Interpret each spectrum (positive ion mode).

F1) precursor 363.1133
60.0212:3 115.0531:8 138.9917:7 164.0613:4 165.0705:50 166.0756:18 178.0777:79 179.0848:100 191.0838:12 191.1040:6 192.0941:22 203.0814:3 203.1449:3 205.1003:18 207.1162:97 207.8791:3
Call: Tentative composition C23H20ClO2+. RT = 13.6 min.
Peak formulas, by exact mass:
  165.0705 C13H9+
  178.0777 C14H10+•
  179.0848 C14H11+
  192.0941 C15H12+•
  207.1162 C16H15+

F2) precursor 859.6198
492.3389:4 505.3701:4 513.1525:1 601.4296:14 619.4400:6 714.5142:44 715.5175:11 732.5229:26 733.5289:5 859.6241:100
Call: C45H84N6NaO8+; most likely C45H84N6O8 as [M+Na]+. No structure assigned. RT = 13.3 min.
Peak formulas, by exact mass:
  714.5142 C38H69N5NaO6+
  732.5229 C38H71N5NaO7+
  859.6241 C45H84N6NaO8+ (precursor)

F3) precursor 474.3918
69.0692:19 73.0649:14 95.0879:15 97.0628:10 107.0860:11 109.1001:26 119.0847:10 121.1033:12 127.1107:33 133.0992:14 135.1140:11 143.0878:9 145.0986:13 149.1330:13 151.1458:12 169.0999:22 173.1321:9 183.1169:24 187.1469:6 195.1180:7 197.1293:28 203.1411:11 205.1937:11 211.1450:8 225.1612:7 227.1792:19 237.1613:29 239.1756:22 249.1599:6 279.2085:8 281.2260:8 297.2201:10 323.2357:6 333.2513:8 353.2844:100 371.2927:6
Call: Tentative composition C30H52NO3+. Some main peaks are unassigned, so the spectrum may be mixed. RT = 13.3 min

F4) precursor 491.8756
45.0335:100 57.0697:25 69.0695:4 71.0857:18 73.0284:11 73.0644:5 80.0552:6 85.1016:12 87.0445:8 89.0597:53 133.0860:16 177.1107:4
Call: Fragments with one fitting formula: 133.0860 C6H13O3+, 89.0597 C4H9O2+, 87.0445 C4H7O2+, 85.1016 C6H13+, 73.0284 C3H5O2+, 71.0857 C5H11+, 57.0697 C4H9+, 45.0335 C2H5O+. Commonly read as 133.0860 (polyethylene glycol unit), 89.0597 (polyethylene glycol unit), though other structures fit. RT = 14.0 min

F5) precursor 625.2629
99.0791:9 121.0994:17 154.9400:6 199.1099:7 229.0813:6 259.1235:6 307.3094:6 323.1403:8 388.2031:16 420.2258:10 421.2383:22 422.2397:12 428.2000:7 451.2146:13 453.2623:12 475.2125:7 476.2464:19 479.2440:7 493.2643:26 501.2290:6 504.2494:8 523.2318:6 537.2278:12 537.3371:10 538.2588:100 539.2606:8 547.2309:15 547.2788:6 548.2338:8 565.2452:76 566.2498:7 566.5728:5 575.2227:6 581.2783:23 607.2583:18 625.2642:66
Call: Tentative composition C35H37N4O7+. RT = 13.4 min.
Peak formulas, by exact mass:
  229.0813 C9H13N2O5+
  259.1235 C18H15N2+
  323.1403 C19H19N2O3+
  388.2031 C24H26N3O2+
  428.2000 C31H26NO+
  476.2464 C32H32N2O2+•
  504.2494 C29H34N3O5+
  538.2588 C34H36NO5+
  547.2309 C30H33N3O7+•
  565.2452 C33H33N4O5+
  581.2783 C34H37N4O5+
  625.2642 C35H37N4O7+ (precursor)

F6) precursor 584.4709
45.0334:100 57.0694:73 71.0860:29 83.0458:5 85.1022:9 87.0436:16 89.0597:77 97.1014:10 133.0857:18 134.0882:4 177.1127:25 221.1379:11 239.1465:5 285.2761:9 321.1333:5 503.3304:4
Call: [M+NH4]+ of C30H62O9; a weak lead is CCCCCCCCCCCCCCOCCOCCOCCOCCOCCOCCOCCOCCO or something close to it. RT = 13.4 min.
Structure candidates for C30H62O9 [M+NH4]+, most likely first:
  CCCCCCCCCCCCCCOCCOCCOCCOCCOCCOCCOCCOCCO 54%
  not listed 46%
Peak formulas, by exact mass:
  45.0334 C2H5O+
  57.0694 C4H9+
  71.0860 C5H11+
  85.1022 C6H13+
  87.0436 C4H7O2+
  89.0597 C4H9O2+
  97.1014 C7H13+
  133.0857 C6H13O3+
  177.1127 C8H17O4+
  221.1379 C10H21O5+

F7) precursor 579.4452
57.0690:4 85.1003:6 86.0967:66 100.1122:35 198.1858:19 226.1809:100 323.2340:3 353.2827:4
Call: Fragments with one fitting formula: 100.1122 C6H14N+, 86.0967 C5H12N+. Commonly read as 86.0967 (leucine or isoleucine immonium), though other structures fit. Formula candidates: C32H59N4O5+ (75% of fragment height). RT = 13.2 min

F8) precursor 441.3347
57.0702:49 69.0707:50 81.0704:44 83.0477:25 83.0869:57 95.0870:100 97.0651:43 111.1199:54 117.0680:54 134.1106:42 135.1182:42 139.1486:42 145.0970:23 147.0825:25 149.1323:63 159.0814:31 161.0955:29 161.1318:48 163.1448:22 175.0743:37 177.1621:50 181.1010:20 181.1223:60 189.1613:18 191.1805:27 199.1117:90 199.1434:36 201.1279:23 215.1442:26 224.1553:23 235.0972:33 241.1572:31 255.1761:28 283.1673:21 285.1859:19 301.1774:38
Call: Composition C29H45O3+; not identified further. RT = 13.5 min

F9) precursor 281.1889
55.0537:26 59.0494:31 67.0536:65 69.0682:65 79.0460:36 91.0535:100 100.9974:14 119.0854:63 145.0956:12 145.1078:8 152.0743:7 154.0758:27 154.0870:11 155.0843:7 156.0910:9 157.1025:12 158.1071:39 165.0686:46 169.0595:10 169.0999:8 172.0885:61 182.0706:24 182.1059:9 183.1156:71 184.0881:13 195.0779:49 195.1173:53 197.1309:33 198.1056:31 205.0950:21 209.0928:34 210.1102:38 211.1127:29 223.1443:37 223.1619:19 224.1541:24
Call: Tentative composition C20H25O+. RT = 13.4 min

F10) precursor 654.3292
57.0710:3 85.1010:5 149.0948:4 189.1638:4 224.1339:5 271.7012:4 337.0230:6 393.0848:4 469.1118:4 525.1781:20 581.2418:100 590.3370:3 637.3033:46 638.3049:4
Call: Tentatively CC(C)(C)c1ccc(OP2(=O)OCC3(CO2)COP(=O)(Oc2ccc(C(C)(C)C)cc2C(C)(C)C)OC3)c(C(C)(C)C)c1 (C33H50O8P2, [M+NH4]+). RT = 13.7 min.
Structure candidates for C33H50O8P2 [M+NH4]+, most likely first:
  CC(C)(C)c1ccc(OP2(=O)OCC3(CO2)COP(=O)(Oc2ccc(C(C)(C)C)cc2C(C)(C)C)OC3)c(C(C)(C)C)c1 63%
  not listed 37%
Peak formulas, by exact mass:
  85.1010 C6H13+
  189.1638 C14H21+
  337.0230 C11H15O8P2+
  393.0848 C15H23O8P2+
  525.1781 C25H35O8P2+
  581.2418 C29H43O8P2+
  637.3033 C33H51O8P2+

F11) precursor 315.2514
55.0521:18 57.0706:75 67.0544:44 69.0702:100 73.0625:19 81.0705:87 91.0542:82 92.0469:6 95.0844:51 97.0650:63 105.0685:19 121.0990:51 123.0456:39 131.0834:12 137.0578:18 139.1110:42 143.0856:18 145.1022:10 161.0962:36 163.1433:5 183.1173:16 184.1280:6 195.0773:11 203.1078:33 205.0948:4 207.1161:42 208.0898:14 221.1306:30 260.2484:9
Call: C18H35O4+; most likely C18H34O4 as [M+H]+. No structure assigned. RT = 13.8 min.
Structure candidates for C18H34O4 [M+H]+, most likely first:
  Dibutyl sebacate, CCCCOC(=O)CCCCCCCCC(=O)OCCCC 24%
  not listed 76%
Peak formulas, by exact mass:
  57.0706 C4H9+
  67.0544 C5H7+
  69.0702 C5H9+
  81.0705 C6H9+
  91.0542 C7H7+
  97.0650 C6H9O+
  139.1110 C9H15O+
  143.0856 C11H11+
  145.1022 C11H13+
  161.0962 C11H13O+

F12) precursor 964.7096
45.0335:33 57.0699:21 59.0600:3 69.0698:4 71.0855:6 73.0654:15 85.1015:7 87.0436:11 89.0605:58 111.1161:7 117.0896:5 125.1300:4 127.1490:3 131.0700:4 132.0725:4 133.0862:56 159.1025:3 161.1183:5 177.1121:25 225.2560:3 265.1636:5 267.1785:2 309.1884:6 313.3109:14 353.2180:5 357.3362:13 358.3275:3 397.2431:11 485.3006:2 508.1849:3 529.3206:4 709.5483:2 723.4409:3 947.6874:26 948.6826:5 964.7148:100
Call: [M+NH4]+ of C48H98O17; a weak lead is CCCCCCCCCCCCCCCCOCCOCCOCCOCCOCCOCCOCCOCCOCCOCCOCCOCCOCCOCCOCCOCCO or something close to it. RT = 14.1 min.
Structure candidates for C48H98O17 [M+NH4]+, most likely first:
  CCCCCCCCCCCCCCCCOCCOCCOCCOCCOCCOCCOCCOCCOCCOCCOCCOCCOCCOCCOCCOCCO 11%
  not listed 89%
Peak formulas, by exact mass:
  45.0335 C2H5O+
  57.0699 C4H9+
  69.0698 C5H9+
  71.0855 C5H11+
  73.0654 C4H9O+
  85.1015 C6H13+
  87.0436 C4H7O2+
  89.0605 C4H9O2+
  111.1161 C8H15+
  127.1490 C9H19+
  131.0700 C6H11O3+
  133.0862 C6H13O3+
  159.1025 C8H15O3+
  177.1121 C8H17O4+
  265.1636 C12H25O6+
  313.3109 C20H41O2+
  353.2180 C16H33O8+
  357.3362 C22H45O3+
  397.2431 C18H37O9+
  723.4409 C32H67O17+
  947.6874 C48H99O17+
  948.6826 C47H98NO17+
  964.7148 C48H102NO17+ (precursor)

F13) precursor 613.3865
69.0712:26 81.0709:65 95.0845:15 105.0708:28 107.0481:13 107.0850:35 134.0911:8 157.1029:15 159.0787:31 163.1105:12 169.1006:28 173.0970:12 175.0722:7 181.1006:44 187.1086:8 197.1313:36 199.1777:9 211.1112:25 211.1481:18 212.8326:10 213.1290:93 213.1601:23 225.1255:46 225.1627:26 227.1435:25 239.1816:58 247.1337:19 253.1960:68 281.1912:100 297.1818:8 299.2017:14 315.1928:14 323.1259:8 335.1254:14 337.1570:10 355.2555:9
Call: Fragments with one fitting formula: 169.1006 C13H13+, 107.0850 C8H11+. RT = 13.4 min

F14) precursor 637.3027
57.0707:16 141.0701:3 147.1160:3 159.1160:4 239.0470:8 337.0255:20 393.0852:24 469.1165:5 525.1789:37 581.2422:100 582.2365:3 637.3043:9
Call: Tentatively CC(C)(C)c1ccc(OP2(=O)OCC3(CO2)COP(=O)(Oc2ccc(C(C)(C)C)cc2C(C)(C)C)OC3)c(C(C)(C)C)c1 (C33H50O8P2, [M+H]+). A better scan would help confirm this. RT = 13.7 min.
Structure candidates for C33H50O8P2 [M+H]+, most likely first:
  CC(C)(C)c1ccc(OP2(=O)OCC3(CO2)COP(=O)(Oc2ccc(C(C)(C)C)cc2C(C)(C)C)OC3)c(C(C)(C)C)c1 60%
  not listed 40%
Peak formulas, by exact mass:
  57.0707 C4H9+
  159.1160 C12H15+
  239.0470 C11H12O4P+
  337.0255 C18H10O5P+
  393.0852 C15H23O8P2+
  469.1165 C21H27O8P2+
  525.1789 C25H35O8P2+
  581.2422 C29H43O8P2+
  637.3043 C33H51O8P2+ (precursor)

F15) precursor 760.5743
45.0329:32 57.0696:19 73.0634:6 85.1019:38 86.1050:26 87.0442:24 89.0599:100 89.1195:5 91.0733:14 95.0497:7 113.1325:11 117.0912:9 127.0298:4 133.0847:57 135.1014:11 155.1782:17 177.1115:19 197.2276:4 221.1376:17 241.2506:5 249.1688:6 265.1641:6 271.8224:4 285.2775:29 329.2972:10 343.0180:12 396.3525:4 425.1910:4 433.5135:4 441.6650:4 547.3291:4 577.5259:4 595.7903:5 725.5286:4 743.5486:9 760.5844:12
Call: [M+NH4]+ of C38H78O13; a weak lead is CCCCCCCCCCCCCCOCCOCCOCCOCCOCCOCCOCCOCCOCCOCCOCCOCCO or something close to it. RT = 13.0 min.
Structure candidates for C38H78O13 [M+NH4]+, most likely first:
  CCCCCCCCCCCCCCOCCOCCOCCOCCOCCOCCOCCOCCOCCOCCOCCOCCO 38%
  CCCCCCCCOCCOCCOCCOCCOCCOCCOCCOCCOCCOCCOCCOCCOCCCCCC 10%
  not listed 52%
Peak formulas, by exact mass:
  45.0329 C2H5O+
  57.0696 C4H9+
  85.1019 C6H13+
  87.0442 C4H7O2+
  89.0599 C4H9O2+
  95.0497 C6H7O+
  113.1325 C8H17+
  117.0912 C6H13O2+
  135.1014 C6H15O3+
  177.1115 C8H17O4+
  221.1376 C10H21O5+
  249.1688 C12H25O5+
  265.1641 C12H25O6+
  743.5486 C38H79O13+
  760.5844 C38H82NO13+ (precursor)

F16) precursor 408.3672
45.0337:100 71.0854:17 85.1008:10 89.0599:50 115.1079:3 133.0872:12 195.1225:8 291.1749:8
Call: Tentative composition C22H50NO5+. This spectrum alone may not be enough to confirm it. RT = 13.8 min.
Structure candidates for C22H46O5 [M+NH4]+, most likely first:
  2-[2-[2-(2-tetradecoxyethoxy)ethoxy]ethoxy]ethanol, CCCCCCCCCCCCCCOCCOCCOCCOCCO 16%
  not listed 84%
Peak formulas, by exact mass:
  45.0337 C2H5O+
  71.0854 C5H11+
  85.1008 C6H13+
  195.1225 C8H19O5+

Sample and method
Species: Sandwithia guyanensis
Acquired on: 6520 Quadrupole Time-of-Flight LC/MS
Preparation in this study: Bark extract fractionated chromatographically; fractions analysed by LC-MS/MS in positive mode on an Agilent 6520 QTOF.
Fraction: F13
Material: bark
Study: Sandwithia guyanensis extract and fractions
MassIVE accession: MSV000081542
